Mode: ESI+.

{"SpectrumId": "S1", "Z": "1+", "PrecMz": 512.3433, "mz": [57.034, 59.050, 72.081, 86.097, 97.065, 103.075, 115.075, 117.091, 131.070, 132.074, 189.112, 447.349], "RelativeIntensity": [2, 86, 4, 9, 3, 18, 12, 6, 100, 3, 4, 3], "ion": ["", "C3H7O+", "", "", "", "C5H11O2+", "C6H11O2+", "C6H13O2+", "C6H11O3+", "", "", ""]}
Tentative composition C24H50NO10+. Eluted at 3.4 min.

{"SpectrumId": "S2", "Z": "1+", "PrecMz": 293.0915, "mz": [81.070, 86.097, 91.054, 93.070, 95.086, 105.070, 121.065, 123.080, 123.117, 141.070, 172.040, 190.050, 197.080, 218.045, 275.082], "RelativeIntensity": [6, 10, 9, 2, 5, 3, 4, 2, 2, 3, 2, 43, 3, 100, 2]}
Fragments with one fitting formula: 95.086 C7H11+, 91.054 C7H7+, 86.097 C5H12N+, 81.070 C6H9+. No formula scored well. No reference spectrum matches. Eluted at 3.4 min.

{"SpectrumId": "S3", "Z": "1+", "PrecMz": 469.2543, "mz": [57.070, 59.050, 70.065, 72.045, 86.097, 89.060, 95.086, 96.045, 131.070, 140.068, 141.066, 149.097, 159.077, 177.087, 201.048, 201.163, 211.145, 229.160, 247.169, 275.167, 359.144, 451.238], "RelativeIntensity": [5, 8, 4, 22, 19, 4, 3, 23, 3, 4, 5, 5, 100, 3, 3, 4, 5, 13, 4, 5, 3, 6], "ion": ["C4H9+", "C3H7O+", "C4H8N+", "C3H6NO+", "C5H12N+", "", "", "C5H6NO+", "", "", "C6H9N2O2+", "C10H13O+", "C6H11N2O3+", "", "", "", "", "C16H21O+", "C16H23O2+", "", "", ""]}
Tentative composition C23H37N2O8+. Eluted at 3.4 min.

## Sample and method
Source given for the study: environmental samples
Mass spectrometer: Q Exactive
Preparation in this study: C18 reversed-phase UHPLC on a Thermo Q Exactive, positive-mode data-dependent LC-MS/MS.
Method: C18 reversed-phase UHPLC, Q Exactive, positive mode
Dataset: EMP 500 Metabolomics
